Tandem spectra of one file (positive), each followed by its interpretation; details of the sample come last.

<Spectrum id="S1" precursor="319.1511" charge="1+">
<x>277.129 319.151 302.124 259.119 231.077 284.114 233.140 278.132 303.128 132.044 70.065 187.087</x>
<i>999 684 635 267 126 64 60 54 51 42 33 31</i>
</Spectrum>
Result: Best ion formula, uncertain: C14H19N6O3+. Confidence 0.77. Retention time: 1.9 min.
Peaks: 132.044 C8H6NO+; 231.077 C12H11N2O3+ loss of C2H8N4; 233.140 C12H17N4O+ loss of C2H2N2O2; 259.119 C13H15N4O2+ loss of CH4N2O; 277.129 C13H17N4O3+ loss of CH2N2; 284.114 C14H14N5O2+ loss of H2O + NH3; 302.124 C14H16N5O3+ loss of NH3; 319.151 C14H19N6O3+ precursor

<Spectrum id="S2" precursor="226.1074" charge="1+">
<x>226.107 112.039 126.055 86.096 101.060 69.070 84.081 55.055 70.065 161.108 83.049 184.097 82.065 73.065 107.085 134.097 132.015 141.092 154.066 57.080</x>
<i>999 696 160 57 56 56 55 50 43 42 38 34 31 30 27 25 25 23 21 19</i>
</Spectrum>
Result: Best ion formula, uncertain: C11H16NO4+. Confidence 0.79. Retention time: 2.0 min.
Peaks: 55.055 C4H7+; 69.070 C5H9+; 70.065 C4H8N+; 73.065 C4H9O+; 82.065 C5H8N+; 83.049 C5H7O+; 84.081 C5H10N+; 86.096 C5H12N+; 101.060 C5H9O2+; 112.039 C5H6NO2+; 126.055 C6H8NO2+; 184.097 C9H14NO3+ loss of C2H2O; 226.107 C11H16NO4+ precursor

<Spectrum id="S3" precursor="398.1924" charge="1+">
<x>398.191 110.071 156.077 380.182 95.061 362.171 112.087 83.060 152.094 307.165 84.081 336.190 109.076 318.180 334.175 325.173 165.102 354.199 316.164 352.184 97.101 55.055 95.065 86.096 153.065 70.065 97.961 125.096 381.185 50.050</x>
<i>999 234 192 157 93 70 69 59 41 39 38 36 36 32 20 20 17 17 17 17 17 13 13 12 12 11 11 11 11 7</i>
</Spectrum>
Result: Ion C18H28N3O7+, likely [M+H]+ of C18H27N3O7; structure open. A better scan would help confirm this. Confidence 0.86. Retention time: 2.0 min.
Peaks: 55.055 C4H7+; 70.065 C4H8N+; 83.060 C4H7N2+; 84.081 C5H10N+; 86.096 C5H12N+; 95.061 C5H7N2+; 97.101 C7H13+; 109.076 C6H9N2+; 110.071 C5H8N3+; 112.087 C5H10N3+; 125.096 C8H13O+; 152.094 C8H12N2O+•; 153.065 C7H9N2O2+; 156.077 C6H10N3O2+; 165.102 C9H13N2O+; 307.165 C16H23N2O4+ loss of C2H5NO3; 318.180 C17H24N3O3+ loss of CH4O4; 334.175 C17H24N3O4+ loss of CH2O2 + H2O; 362.171 C18H24N3O5+ loss of 2 H2O; 380.182 C18H26N3O6+ loss of H2O; 398.191 C18H28N3O7+ precursor

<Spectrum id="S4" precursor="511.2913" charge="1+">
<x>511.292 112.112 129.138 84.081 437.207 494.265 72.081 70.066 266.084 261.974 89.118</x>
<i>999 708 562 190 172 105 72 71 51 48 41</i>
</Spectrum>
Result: Precursor loses NH3 to 494.265. Ranked ion formulas (unconfirmed): C28H39N4O5+ (score 0.76, explains 89%). Under C28H39N4O5+: assigned ions: 494.265 C28H36N3O5+, 437.207 C25H29N2O5+, 129.138 C7H17N2+, 112.112 C7H14N+, 84.081 C5H10N+, 72.081 C4H10N+, 70.066 C4H8N+. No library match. Retention time: 2.0 min.

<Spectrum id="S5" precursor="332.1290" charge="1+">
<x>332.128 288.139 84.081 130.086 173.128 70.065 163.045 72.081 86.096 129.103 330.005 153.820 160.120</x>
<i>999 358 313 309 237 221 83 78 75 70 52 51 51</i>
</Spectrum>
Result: Best ion formula, uncertain: C16H23NNaO3S+. Another ion of the same compound would help confirm this. Confidence 0.71. Retention time: 2.0 min.
Peaks: 70.065 C4H8N+; 72.081 C4H10N+; 84.081 C5H10N+; 86.096 C5H12N+; 130.086 C6H12NO2+; 163.045 C9H9NS+•; 288.139 C15H23NNaOS+ loss of CO2; 332.128 C16H23NNaO3S+ precursor

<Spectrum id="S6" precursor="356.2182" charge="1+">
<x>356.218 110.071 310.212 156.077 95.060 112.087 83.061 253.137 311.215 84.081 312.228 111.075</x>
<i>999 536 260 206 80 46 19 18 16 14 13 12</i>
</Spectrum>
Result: Ion C17H30N3O5+, likely [M+H]+ of C17H29N3O5; structure open. Confidence 0.87. Retention time: 2.0 min.
Peaks: 95.060 C5H7N2+; 110.071 C5H8N3+; 112.087 C5H10N3+; 156.077 C6H10N3O2+; 310.212 C16H28N3O3+ loss of CH2O2; 356.218 C17H30N3O5+ precursor

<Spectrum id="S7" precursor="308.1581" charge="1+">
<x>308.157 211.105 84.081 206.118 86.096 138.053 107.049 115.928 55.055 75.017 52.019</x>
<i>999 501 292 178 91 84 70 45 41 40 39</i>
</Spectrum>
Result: Best ion formula, uncertain: C13H23N3NaO4+. Confidence 0.81. Retention time: 1.9 min.
Candidates for C13H23N3O4 [M+Na]+, with the chance of each: 9% CC(C)CC(N)C(=O)NCC(=O)N1CCCC1C(=O)O; 9% Val-Ala-Pro, CC(NC(=O)C(N)C(C)C)C(=O)N1CCCC1C(=O)O; 4% CNC(C(=O)NCC(=O)N1CCCC1C(=O)O)C(C)C (in silico); 4% Gly-Leu-Pro, CC(C)CC(NC(=O)CN)C(=O)N1CCCC1C(=O)O; 4% Ala-Val-Pro, CC(N)C(=O)NC(C(=O)N1CCCC1C(=O)O)C(C)C; 70% something else
Peaks: 55.055 C4H7+; 84.081 C5H10N+; 86.096 C5H12N+; 107.049 C7H7O+; 138.053 C5H9NNaO2+; 206.118 C12H16NO2+; 211.105 C8H16N2NaO3+ loss of C5H7NO; 308.157 C13H23N3NaO4+ precursor

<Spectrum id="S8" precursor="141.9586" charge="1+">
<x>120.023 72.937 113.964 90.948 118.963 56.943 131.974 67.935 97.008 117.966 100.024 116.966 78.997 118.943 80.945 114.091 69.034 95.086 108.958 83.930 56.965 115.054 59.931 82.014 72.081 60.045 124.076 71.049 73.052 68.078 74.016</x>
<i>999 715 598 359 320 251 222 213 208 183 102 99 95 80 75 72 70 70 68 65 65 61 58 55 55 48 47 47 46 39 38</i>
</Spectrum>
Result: Reads as inorganic or metal-containing ion. Confidence 0.80. Retention time: 2.0 min.

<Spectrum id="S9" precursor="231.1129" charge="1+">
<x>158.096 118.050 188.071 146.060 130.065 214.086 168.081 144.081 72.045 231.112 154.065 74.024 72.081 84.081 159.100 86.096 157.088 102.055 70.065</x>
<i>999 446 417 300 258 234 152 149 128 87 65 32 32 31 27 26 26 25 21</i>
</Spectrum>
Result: Likely Tetrahydroharman-3-carboxylic acid, CC1NC(C(=O)O)Cc2c1[nH]c1ccccc21 (C13H14N2O2, [M+H]+). Likely class: Harmala alkaloids. Confidence 0.86. Retention time: 1.9 min.
Candidates for C13H14N2O2 [M+H]+, with the chance of each: 86% Tetrahydroharman-3-carboxylic acid, CC1NC(C(=O)O)Cc2c1[nH]c1ccccc21; 14% something else
Peaks: 72.045 C3H6NO+; 130.065 C9H8N+ indolylmethyl (quinolinium); 144.081 C10H10N+ loss of C3H5NO2; 146.060 C9H8NO+ loss of C4H7NO; 154.065 C11H8N+ loss of C2H7NO2; 158.096 C11H12N+ loss of C2H3NO2; 168.081 C12H10N+ loss of CH5NO2; 188.071 C11H10NO2+ loss of C2H5N; 214.086 C13H12NO2+ loss of NH3; 231.112 C13H15N2O2+ precursor

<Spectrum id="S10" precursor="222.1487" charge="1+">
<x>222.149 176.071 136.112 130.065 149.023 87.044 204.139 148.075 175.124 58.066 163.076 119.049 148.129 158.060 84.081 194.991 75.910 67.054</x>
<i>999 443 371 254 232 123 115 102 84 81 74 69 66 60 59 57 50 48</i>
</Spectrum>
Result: Best ion formula, uncertain: C13H20NO2+. Retention time: 2.0 min.

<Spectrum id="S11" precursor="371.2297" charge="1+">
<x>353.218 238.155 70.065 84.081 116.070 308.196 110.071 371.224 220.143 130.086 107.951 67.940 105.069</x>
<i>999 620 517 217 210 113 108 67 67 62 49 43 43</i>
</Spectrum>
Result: Best ion formula, uncertain: C17H31N4O5+. A better scan would help confirm this. Confidence 0.87. Retention time: 1.9 min.
Candidates, with the chance of each: 4% Glu-Lys-Leu, CC(C)CC(NC(=O)C(CCCCN)NC(=O)C(N)CCC(=O)O)C(=O)O as [M+H-H2O]+; 3% CC(C)CC(NC(=O)C(CCCCN)NC(=O)C1CCC(=O)N1)C(=O)O as [M+H]+ (in silico); 3% Glu-Lys-Ile, CCC(C)C(NC(=O)C(CCCCN)NC(=O)C(N)CCC(=O)O)C(=O)O as [M+H-H2O]+; 90% something else
Peaks: 70.065 C4H8N+; 84.081 C5H10N+; 105.069 C8H9+; 110.071 C5H8N3+; 116.070 C5H10NO2+; 130.086 C6H12NO2+; 238.155 C12H20N3O2+; 308.196 C16H26N3O3+ loss of CH5NO2; 353.218 C17H29N4O4+ loss of H2O

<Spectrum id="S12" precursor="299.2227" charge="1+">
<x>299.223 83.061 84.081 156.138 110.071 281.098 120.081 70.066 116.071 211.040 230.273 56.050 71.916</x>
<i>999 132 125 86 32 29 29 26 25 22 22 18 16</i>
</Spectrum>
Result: Small ions: 120.081 C8H10N+, 110.071 C5H8N3+, 84.081 C5H10N+, 83.061 C4H7N2+, 70.066 C4H8N+, 56.050 C3H6N+. Often a marker: 120.081 (phenylalanine immonium), 110.071 (histidine immonium), 84.081 (lysine or pipecolate immonium); isomers are possible. Formula: undetermined. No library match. Retention time: 1.9 min.

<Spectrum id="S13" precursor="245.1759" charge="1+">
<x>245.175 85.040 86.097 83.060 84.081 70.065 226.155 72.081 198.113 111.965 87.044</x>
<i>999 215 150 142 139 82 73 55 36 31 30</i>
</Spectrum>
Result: Best ion formula, uncertain: C14H21N4+. A better scan would help confirm this. Confidence 0.73. Retention time: 2.0 min.
Peaks: 70.065 C4H8N+; 72.081 C4H10N+; 83.060 C4H7N2+; 84.081 C5H10N+; 86.097 C5H12N+; 245.175 C14H21N4+ precursor

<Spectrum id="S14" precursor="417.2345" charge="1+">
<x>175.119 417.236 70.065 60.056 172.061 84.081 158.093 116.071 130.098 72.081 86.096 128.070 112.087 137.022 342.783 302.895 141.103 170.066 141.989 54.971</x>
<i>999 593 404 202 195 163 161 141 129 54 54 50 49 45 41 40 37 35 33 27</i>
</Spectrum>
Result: Ion C18H33N4O7+, likely [M+H]+ of C18H32N4O7; structure open. A better scan would help confirm this. Confidence 0.79. Retention time: 2.0 min.
Peaks: 70.065 C4H8N+; 72.081 C4H10N+; 84.081 C5H10N+; 86.096 C5H12N+; 112.087 C5H10N3+; 116.071 C5H10NO2+; 128.070 C6H10NO2+; 130.098 C5H12N3O+; 137.022 C7H5O3+; 158.093 C6H12N3O2+; 172.061 C7H10NO4+; 175.119 C6H15N4O2+; 417.236 C18H33N4O7+ precursor

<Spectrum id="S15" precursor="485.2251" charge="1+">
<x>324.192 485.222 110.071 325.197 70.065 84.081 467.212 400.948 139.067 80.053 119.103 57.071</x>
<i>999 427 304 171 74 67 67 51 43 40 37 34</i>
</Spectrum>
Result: Small ions: 110.071 C5H8N3+, 84.081 C5H10N+, 70.065 C4H8N+. Often a marker: 110.071 (histidine immonium); isomers are possible. Formula: undetermined. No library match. Retention time: 2.0 min.

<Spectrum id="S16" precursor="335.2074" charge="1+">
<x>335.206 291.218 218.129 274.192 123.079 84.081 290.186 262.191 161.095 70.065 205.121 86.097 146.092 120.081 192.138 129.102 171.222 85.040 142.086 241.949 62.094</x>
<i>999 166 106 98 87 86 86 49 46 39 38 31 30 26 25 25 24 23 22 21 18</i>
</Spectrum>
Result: Ion C17H27N4O3+, likely [M+H]+ of C17H26N4O3; structure open. A better scan would help confirm this. Confidence 0.71. Retention time: 2.0 min.
Peaks: 70.065 C4H8N+; 84.081 C5H10N+; 85.040 C3H5N2O+; 86.097 C5H12N+; 120.081 C8H10N+; 123.079 C6H9N3+•; 129.102 C6H13N2O+; 142.086 C7H12NO2+; 146.092 C5H12N3O2+; 161.095 C9H11N3+•; 192.138 C12H18NO+; 205.121 C11H15N3O+•; 218.129 C12H16N3O+; 262.191 C15H24N3O+ loss of C2H3NO2; 274.192 C16H24N3O+ loss of CH3NO2; 290.186 C16H24N3O2+ loss of CH3NO; 291.218 C16H27N4O+ loss of CO2; 335.206 C17H27N4O3+ precursor

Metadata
Species: Mus musculus
MS platform: Q Exactive
Study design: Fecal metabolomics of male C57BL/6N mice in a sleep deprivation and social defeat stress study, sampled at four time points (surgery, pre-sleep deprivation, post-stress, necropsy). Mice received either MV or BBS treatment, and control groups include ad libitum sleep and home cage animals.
Sleep: sleep deprivation
Time: post stress
Strain: C57BL/6N
Method: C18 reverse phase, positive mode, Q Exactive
Treatment: BBS (control)
Extract: methanol-water (1:1)
Latitude and longitude as deposited: 42.06 N, 87.67 W
Material: stool
Dataset: ONR Primary - Stool
